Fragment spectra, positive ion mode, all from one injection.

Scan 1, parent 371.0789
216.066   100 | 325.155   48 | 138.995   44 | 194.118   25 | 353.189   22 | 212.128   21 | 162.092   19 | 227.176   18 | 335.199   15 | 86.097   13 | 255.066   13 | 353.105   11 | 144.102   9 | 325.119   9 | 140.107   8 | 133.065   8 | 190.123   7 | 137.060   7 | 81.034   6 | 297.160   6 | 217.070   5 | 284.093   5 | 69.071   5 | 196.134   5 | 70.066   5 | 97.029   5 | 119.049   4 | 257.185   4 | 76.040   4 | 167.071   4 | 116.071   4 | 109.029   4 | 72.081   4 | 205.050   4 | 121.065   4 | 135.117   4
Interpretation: Tentative composition C19H16ClN2O4+. (p = 0.61). RT = 623 s.
Annotated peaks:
  69.071 = C5H9+
  70.066 = C4H8N+
  76.040 = C2H6NO2+
  81.034 = C5H5O+
  97.029 = C5H5O2+
  109.029 = C6H5O2+
  116.071 = C5H10NO2+
  119.049 = C8H7O+
  133.065 = C9H9O+
  137.060 = C8H9O2+
  138.995 = C7H4ClO+
  162.092 = C10H12NO+
  167.071 = C9H11O3+
  216.066 = C12H10NO3+
  255.066 = C15H11O4+
  284.093 = C16H14NO4+ (C3H2ClN lost)

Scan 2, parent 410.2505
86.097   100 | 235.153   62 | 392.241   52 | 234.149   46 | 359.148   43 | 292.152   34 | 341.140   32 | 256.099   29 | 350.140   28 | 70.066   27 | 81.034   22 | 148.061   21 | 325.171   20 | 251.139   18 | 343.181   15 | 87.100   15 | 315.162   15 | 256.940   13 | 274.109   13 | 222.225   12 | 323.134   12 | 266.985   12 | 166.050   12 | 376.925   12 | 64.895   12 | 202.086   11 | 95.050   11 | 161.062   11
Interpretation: Mass differences fit H2O to 392.241. By mass alone: 148.061 C5H10NO4+, 95.050 C6H7O+, 86.097 C5H12N+, 81.034 C5H5O+, 70.066 C4H8N+. Often a marker: 86.097 (leucine or isoleucine immonium), 70.066 (proline immonium); isomers are possible. Formula: undetermined. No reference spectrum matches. RT = 623 s

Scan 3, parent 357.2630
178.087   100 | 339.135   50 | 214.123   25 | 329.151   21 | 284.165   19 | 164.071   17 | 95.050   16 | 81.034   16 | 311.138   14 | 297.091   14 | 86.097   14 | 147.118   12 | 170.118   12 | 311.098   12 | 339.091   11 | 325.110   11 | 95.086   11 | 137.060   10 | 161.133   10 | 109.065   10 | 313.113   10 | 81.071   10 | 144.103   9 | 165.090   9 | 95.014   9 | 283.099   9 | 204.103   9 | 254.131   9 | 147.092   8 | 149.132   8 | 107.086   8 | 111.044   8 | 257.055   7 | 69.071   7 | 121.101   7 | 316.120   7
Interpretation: By mass alone: 161.133 C12H17+, 147.118 C11H15+, 147.092 C9H11N2+, 144.103 C7H14NO2+, 111.044 C6H7O2+, 109.065 C7H9O+, 107.086 C8H11+, 95.086 C7H11+, 95.050 C6H7O+, 95.014 C5H3O2+, 86.097 C5H12N+, 81.034 C5H5O+. Formula: undetermined. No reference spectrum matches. RT = 623 s

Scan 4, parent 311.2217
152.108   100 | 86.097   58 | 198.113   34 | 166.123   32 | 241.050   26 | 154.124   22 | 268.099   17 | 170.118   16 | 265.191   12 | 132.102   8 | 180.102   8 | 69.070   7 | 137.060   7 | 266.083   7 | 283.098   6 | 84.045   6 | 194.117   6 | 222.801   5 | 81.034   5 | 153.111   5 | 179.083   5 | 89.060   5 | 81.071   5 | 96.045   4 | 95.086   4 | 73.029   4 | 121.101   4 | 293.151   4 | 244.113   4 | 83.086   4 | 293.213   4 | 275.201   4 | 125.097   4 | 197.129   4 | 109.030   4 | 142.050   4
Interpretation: By mass alone: 132.102 C6H14NO2+, 86.097 C5H12N+, 84.045 C4H6NO+, 69.070 C5H9+. Often a marker: 86.097 (leucine or isoleucine immonium); isomers are possible. Formula: undetermined. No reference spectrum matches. RT = 623 s

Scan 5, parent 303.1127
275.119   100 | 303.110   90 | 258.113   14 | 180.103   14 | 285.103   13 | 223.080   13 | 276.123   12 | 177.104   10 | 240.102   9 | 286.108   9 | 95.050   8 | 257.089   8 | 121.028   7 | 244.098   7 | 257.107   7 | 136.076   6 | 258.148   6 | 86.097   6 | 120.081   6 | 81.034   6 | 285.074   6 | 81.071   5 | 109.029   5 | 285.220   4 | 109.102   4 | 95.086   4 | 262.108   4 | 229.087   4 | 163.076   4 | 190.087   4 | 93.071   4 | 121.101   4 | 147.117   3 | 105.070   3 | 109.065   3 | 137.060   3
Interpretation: Mass differences fit H2O to 285.103, CO to 275.119. Formula candidates: C19H15N2O2+ (49% of fragment height). Top candidate: [M+H]+ of C19H14N2O2. If C19H15N2O2+: fragments: 285.103 C19H13N2O+, 275.119 C18H15N2O+, 121.028 C7H5O2+, 109.029 C6H5O2+, 95.050 C6H7O+, 81.034 C5H5O+. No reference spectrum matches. RT = 624 s

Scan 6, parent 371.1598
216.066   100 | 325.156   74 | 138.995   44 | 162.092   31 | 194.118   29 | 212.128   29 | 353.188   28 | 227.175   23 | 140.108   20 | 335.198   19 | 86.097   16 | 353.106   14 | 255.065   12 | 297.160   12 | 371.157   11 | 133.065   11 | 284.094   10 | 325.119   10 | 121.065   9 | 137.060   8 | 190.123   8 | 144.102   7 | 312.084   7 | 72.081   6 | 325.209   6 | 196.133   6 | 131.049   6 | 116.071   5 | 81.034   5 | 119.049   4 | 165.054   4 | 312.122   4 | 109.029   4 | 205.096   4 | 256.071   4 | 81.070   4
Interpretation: Mass differences fit CH2O2 to 325.156, C2H6O to 325.119, C2H2O3 to 297.160. By mass alone: 144.102 C7H14NO2+, 140.108 C8H14NO+, 121.065 C8H9O+, 86.097 C5H12N+, 72.081 C4H10N+. Often a marker: 86.097 (leucine or isoleucine immonium); isomers are possible. Formula: undetermined. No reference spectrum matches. RT = 624 s

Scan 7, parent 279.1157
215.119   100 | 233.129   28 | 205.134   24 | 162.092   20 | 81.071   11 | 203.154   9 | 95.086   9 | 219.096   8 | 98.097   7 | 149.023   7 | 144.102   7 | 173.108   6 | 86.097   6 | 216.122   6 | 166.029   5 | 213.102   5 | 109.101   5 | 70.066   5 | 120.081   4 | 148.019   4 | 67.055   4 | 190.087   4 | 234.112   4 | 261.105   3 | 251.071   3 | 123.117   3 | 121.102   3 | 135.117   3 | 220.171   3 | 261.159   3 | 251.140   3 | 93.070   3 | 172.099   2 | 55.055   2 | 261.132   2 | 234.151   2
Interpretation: Formula candidates: C14H19N2O2S+ (84% of fragment height). Top candidate: [M+H]+ of C14H18N2O2S. If C14H19N2O2S+: peaks explained: 233.129 C13H17N2O2+, 219.096 C12H15N2S+, 215.119 C13H15N2O+, 213.102 C13H13N2O+, 205.134 C12H17N2O+, 173.108 C11H13N2+, 162.092 C10H12NO+, 144.102 C7H14NO2+, 120.081 C8H10N+, 109.101 C8H13+, 98.097 C6H12N+, 95.086 C7H11+, 86.097 C5H12N+, 81.071 C6H9+, 70.066 C4H8N+, 67.055 C5H7+. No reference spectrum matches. RT = 624 s

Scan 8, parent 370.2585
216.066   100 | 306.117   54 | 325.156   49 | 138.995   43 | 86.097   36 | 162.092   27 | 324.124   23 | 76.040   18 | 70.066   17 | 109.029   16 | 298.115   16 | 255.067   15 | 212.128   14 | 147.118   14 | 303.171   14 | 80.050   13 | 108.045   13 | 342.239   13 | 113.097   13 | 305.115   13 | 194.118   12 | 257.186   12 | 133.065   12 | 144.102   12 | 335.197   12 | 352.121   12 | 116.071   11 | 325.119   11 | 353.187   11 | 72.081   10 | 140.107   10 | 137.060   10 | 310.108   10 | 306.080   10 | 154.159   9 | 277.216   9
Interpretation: Tentative composition C20H36NO5+. RT = 624 s

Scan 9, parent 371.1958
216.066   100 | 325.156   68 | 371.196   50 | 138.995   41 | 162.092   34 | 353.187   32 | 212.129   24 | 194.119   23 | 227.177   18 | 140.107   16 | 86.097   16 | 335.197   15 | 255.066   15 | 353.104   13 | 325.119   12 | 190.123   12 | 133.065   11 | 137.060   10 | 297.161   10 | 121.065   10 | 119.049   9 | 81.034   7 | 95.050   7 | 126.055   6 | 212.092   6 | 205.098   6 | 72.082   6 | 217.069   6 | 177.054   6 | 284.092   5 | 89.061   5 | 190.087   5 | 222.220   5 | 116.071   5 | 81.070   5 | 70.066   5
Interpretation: Tentative composition C21H27N2O4+. (p = 0.54). RT = 624 s.
Annotated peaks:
  70.066 = C4H8N+
  72.082 = C4H10N+
  81.034 = C5H5O+
  81.070 = C6H9+
  86.097 = C5H12N+
  95.050 = C6H7O+
  116.071 = C5H10NO2+
  119.049 = C8H7O+
  121.065 = C8H9O+
  126.055 = C6H8NO2+
  133.065 = C9H9O+
  137.060 = C8H9O2+
  140.107 = C8H14NO+
  162.092 = C10H12NO+
  177.054 = C10H9O3+
  190.087 = C11H12NO2+
  190.123 = C12H16NO+
  194.119 = C11H16NO2+
  205.098 = C11H13N2O2+
  212.092 = C10H14NO4+
  212.129 = C11H18NO3+
  216.066 = C12H10NO3+
  255.066 = C15H11O4+
  297.161 = C18H21N2O2+ (C3H6O2 lost)
  325.156 = C19H21N2O3+ (C2H6O lost)
  353.187 = C21H25N2O3+ (H2O lost)
  371.196 = C21H27N2O4+ precursor

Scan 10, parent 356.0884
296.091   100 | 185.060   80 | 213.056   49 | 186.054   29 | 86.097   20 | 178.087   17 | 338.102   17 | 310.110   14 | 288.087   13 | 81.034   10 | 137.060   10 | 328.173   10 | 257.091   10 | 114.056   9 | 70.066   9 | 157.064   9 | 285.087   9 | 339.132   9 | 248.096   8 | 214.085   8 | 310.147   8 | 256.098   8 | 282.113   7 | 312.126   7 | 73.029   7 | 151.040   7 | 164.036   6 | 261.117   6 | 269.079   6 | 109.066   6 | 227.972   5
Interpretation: By mass alone: 114.056 C5H8NO2+, 109.066 C7H9O+, 86.097 C5H12N+, 81.034 C5H5O+, 73.029 C3H5O2+, 70.066 C4H8N+. Often a marker: 86.097 (leucine or isoleucine immonium); isomers are possible. Formula: undetermined. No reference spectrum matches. RT = 624 s

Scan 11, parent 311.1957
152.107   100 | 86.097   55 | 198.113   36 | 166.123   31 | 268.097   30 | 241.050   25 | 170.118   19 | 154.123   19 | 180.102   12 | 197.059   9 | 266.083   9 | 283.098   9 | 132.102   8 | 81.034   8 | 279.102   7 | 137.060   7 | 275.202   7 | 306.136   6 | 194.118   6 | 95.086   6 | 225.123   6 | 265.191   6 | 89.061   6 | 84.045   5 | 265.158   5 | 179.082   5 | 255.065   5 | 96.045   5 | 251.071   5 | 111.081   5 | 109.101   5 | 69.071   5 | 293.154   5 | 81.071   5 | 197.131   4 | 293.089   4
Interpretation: Tentative composition C16H27N2O4+. (p = 0.82). RT = 624 s.
Annotated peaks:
  69.071 = C5H9+
  81.034 = C5H5O+
  81.071 = C6H9+
  84.045 = C4H6NO+
  86.097 = C5H12N+
  95.086 = C7H11+
  96.045 = C5H6NO+
  109.101 = C8H13+
  111.081 = C7H11O+
  132.102 = C6H14NO2+
  137.060 = C8H9O2+
  152.107 = C9H14NO+
  154.123 = C9H16NO+
  166.123 = C10H16NO+
  170.118 = C9H16NO2+
  179.082 = C9H11N2O2+
  180.102 = C10H14NO2+
  194.118 = C11H16NO2+
  198.113 = C10H16NO3+

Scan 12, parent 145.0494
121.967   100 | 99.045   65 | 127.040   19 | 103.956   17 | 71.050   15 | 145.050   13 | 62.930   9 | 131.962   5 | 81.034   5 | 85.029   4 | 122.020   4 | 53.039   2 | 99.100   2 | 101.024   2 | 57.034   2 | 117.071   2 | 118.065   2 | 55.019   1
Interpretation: The ion is C6H9O4+. Some main peaks are unassigned, so the spectrum may be mixed. RT = 624 s

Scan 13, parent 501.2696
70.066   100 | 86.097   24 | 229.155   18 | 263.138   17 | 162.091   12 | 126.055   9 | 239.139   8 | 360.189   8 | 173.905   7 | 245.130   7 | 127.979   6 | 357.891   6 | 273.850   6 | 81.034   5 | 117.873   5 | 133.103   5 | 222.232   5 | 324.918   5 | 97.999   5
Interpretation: Tentative composition C26H37N4O6+. Another ion of the same compound would help confirm this. (p = 0.67). RT = 625 s.
Annotated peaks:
  70.066 = C4H8N+
  81.034 = C5H5O+
  86.097 = C5H12N+
  126.055 = C6H8NO2+
  133.103 = C10H13+
  162.091 = C10H12NO+
  229.155 = C11H21N2O3+
  245.130 = C14H17N2O2+

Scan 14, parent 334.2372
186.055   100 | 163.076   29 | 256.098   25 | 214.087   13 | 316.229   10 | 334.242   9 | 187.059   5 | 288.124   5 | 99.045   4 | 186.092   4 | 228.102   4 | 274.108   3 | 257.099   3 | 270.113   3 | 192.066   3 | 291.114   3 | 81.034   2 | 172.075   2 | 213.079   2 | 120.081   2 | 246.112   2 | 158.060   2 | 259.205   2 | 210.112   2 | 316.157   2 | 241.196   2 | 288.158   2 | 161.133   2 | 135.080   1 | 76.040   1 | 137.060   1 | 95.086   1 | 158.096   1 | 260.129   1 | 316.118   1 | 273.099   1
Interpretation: C20H32NO3+; most likely C20H31NO3 as [M+H]+. No structure assigned. Some main peaks are unassigned, so the spectrum may be mixed. RT = 625 s

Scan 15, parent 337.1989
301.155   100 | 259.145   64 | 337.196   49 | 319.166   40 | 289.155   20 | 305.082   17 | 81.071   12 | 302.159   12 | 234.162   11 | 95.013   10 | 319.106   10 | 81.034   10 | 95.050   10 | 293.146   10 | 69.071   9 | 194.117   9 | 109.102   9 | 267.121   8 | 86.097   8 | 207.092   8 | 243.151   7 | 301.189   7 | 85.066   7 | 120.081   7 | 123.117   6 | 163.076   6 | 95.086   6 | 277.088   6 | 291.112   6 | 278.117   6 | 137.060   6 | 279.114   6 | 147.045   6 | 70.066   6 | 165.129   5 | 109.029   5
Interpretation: By mass alone: 123.117 C9H15+, 120.081 C8H10N+, 109.102 C8H13+, 109.029 C6H5O2+, 95.086 C7H11+, 95.050 C6H7O+, 95.013 C5H3O2+, 86.097 C5H12N+, 81.071 C6H9+, 81.034 C5H5O+, 70.066 C4H8N+, 69.071 C5H9+. Formula: undetermined. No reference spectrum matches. RT = 625 s

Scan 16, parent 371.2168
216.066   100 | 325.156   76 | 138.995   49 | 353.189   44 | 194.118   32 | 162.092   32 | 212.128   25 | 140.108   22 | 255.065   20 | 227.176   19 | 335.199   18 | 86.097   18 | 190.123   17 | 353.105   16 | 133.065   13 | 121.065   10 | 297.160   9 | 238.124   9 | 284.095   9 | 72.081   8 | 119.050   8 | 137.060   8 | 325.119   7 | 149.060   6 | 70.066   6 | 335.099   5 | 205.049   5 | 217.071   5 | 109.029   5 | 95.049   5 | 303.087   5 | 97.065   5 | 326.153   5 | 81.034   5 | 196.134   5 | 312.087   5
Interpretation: Mass differences fit 2 H2O to 335.199. By mass alone: 140.108 C8H14NO+, 121.065 C8H9O+, 86.097 C5H12N+, 72.081 C4H10N+, 70.066 C4H8N+. Often a marker: 86.097 (leucine or isoleucine immonium); isomers are possible. Formula: undetermined. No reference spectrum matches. RT = 625 s

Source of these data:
Source given for the study: cereal vinegar sediment (food)
Acquired on: Q Exactive HF-X
Method: positive mode, HSS T3, Q Exactive HF-X
Material: cereal vinegar sediment
Extract: 80% methanol
Project: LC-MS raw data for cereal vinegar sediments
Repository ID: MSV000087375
